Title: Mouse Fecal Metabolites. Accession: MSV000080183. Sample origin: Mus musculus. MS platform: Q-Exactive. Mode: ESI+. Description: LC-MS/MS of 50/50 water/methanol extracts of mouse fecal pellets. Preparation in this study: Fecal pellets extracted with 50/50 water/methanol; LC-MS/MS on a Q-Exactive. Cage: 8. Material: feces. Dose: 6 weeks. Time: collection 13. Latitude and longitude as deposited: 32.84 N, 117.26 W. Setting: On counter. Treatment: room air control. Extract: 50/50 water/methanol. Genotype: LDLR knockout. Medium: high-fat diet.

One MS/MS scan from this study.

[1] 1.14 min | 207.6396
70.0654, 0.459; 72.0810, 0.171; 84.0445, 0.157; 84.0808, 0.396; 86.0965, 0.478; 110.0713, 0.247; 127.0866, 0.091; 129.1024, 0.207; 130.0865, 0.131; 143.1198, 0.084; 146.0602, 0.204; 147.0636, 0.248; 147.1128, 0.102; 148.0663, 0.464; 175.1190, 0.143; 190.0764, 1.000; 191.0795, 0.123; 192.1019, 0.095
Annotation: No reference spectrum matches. No confident formula.
